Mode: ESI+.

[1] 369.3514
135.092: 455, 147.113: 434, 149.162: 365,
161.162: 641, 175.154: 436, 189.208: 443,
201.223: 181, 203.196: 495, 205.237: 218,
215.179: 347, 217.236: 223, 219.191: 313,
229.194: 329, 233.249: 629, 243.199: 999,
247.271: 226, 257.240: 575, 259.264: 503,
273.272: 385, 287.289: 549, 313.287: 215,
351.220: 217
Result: Tentative composition C27H45+. Some main peaks are unassigned, so the spectrum may be mixed. Retention time: 1550 s.

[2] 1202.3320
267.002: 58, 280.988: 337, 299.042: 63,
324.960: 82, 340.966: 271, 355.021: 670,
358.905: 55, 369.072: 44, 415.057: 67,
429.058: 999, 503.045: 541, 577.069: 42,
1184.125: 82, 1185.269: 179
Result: Likely siloxane background ion. A better scan would help confirm this. Retention time: 1552 s.

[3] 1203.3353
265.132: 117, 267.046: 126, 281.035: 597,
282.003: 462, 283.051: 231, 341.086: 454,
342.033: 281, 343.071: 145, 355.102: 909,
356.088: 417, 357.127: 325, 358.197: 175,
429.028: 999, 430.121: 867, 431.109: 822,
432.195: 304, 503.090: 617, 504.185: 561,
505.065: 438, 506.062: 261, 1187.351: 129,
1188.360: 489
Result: Likely siloxane background ion. A better scan would help confirm this. Retention time: 1554 s.

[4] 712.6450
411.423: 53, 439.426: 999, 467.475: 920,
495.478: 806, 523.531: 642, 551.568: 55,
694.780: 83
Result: Tentative composition C43H86NO6+. Retention time: 1561 s.

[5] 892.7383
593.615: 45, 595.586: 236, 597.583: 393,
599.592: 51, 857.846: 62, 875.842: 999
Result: Tentative composition C57H98NO6+. A better scan would help confirm this. Some main peaks are unassigned, so the spectrum may be mixed. Retention time: 1565 s.

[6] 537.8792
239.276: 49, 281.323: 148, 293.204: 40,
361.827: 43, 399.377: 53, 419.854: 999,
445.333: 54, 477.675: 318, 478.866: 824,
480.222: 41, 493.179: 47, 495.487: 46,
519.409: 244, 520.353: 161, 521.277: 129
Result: Likely inorganic or metal-containing ion. A better scan would help confirm this. Retention time: 1570 s.

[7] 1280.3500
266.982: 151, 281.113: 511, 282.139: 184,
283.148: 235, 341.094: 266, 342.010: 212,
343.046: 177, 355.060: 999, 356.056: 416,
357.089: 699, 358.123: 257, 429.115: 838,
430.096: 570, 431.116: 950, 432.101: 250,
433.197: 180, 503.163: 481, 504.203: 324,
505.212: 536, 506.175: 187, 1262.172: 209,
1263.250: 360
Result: Likely siloxane background ion. A better scan would help confirm this. Retention time: 1573 s.

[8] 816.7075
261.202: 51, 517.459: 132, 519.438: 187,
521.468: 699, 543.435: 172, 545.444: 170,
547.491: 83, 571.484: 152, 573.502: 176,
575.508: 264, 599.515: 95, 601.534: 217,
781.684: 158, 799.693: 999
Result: Ion formula C51H94NO6+; adduct and structure open. Retention time: 1587 s.

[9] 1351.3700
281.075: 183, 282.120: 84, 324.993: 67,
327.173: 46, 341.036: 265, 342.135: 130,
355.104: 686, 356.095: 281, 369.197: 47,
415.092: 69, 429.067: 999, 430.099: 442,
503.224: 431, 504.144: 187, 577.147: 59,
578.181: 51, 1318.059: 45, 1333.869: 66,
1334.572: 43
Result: Likely siloxane background ion. A better scan would help confirm this. Retention time: 1589 s.

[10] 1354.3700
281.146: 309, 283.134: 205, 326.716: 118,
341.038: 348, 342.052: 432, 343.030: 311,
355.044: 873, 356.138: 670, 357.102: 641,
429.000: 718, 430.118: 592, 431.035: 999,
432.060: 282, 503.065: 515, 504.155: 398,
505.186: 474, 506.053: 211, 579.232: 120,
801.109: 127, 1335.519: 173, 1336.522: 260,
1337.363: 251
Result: Likely siloxane background ion. A better scan would help confirm this. Retention time: 1591 s.

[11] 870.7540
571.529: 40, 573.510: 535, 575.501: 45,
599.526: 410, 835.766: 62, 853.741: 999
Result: Tentative composition C55H100NO6+. Some main peaks are unassigned, so the spectrum may be mixed. Retention time: 1609 s.

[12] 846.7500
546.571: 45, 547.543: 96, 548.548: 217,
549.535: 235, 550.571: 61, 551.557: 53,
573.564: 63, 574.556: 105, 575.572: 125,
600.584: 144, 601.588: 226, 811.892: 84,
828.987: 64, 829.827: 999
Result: Tentative composition C53H98NO6+. What was isolated is the M+2 isotope of that ion. Retention time: 1611 s.

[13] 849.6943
95.085: 14 C7H11+, 109.101: 10 C8H13+, 121.101: 8 C9H13+,
123.117: 8 C9H15+, 263.237: 14 C18H31O+, 303.230: 8 C18H32NaO2+,
545.456: 14, 547.473: 122 C35H63O4+, 548.476: 17,
549.488: 23 C35H65O4+, 567.439: 20, 569.455: 142,
570.458: 19, 571.471: 36, 573.488: 39 C37H65O4+,
593.456: 19 C37H62NaO4+, 595.471: 46, 599.504: 62 C39H67O4+,
600.507: 8, 621.486: 89 C39H66NaO4+, 622.491: 12,
849.695: 999 C53H94NaO6+ (precursor)
Result: Tentative composition C53H94NaO6+. Retention time: 1612 s.

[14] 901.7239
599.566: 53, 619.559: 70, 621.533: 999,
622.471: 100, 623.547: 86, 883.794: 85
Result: Ion formula C57H98NaO6+; adduct and structure open. A better scan would help confirm this. Retention time: 1616 s.

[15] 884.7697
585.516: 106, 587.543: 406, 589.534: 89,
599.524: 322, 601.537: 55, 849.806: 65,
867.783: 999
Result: Tentative composition C56H102NO6+. A better scan would help confirm this. Some main peaks are unassigned, so the spectrum may be mixed. Retention time: 1629 s.

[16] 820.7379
521.531: 893 C35H69O2+, 547.574: 522, 549.547: 999,
575.563: 410, 577.565: 133, 603.615: 150,
803.800: 295
Result: Tentative composition C51H98NO6+. Retention time: 1633 s.

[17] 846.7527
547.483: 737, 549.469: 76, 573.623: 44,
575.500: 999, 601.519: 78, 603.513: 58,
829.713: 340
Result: Tentative composition C53H100NO6+. Retention time: 1633 s.

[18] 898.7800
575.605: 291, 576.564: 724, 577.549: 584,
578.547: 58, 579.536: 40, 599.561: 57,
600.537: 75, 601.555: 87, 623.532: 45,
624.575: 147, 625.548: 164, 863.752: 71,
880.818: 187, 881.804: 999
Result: Tentative composition C57H102NO6+. What was isolated is the M+2 isotope of that ion. Retention time: 1634 s.

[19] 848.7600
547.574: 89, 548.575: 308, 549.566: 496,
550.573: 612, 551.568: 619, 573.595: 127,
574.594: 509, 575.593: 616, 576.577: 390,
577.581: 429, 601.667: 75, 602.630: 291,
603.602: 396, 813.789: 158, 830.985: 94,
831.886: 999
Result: Tentative composition C53H100NO6+. What was isolated is the M+2 isotope of that ion. Retention time: 1637 s.

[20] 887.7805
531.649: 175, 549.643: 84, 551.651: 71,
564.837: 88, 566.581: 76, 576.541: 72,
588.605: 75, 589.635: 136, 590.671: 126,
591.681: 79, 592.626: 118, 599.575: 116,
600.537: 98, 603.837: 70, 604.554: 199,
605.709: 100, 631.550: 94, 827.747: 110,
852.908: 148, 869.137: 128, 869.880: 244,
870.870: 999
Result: Ion formula C55H103N2O6+; adduct and structure open. Another ion of the same compound would help confirm this. Retention time: 1639 s.

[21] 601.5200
93.070: 102 C7H9+, 95.085: 405 C7H11+, 97.101: 113 C7H13+,
107.086: 100 C8H11+, 109.101: 274 C8H13+, 111.117: 62 C8H15+,
121.101: 207 C9H13+, 123.117: 175 C9H15+, 133.101: 64 C10H13+,
135.117: 208 C10H15+, 137.133: 91 C10H17+, 147.117: 54 C11H15+,
149.133: 123 C11H17+, 151.148: 52 C11H19+, 161.133: 63 C12H17+,
163.148: 73 C12H19+, 175.148: 54 C13H19+, 245.227: 58 C18H29+,
247.242: 70 C18H31+, 263.238: 180 C18H31O+, 265.253: 133 C18H33O+,
601.518: 999 C39H69O4+ (precursor)
Result: Likely formula C39H70O5 ([M+H-H2O]+, ion C39H69O4+). Retention time: 1643 s.

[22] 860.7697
561.599: 773 C39H77O+, 563.490: 999 C35H65NO4+•, 573.532: 109,
575.530: 627 C37H69NO3+•, 577.555: 40 C38H73O3+, 587.537: 613 C39H71O3+,
589.537: 310, 601.534: 799, 603.522: 40,
825.765: 123, 843.768: 906 C54H101NO5+•
Result: Tentative composition C54H102NO6+. Retention time: 1651 s.

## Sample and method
MS platform: LTQ Velos ETD
Method: LC-MS/MS lipidomics, positive mode
Run type: pooled QC
Project: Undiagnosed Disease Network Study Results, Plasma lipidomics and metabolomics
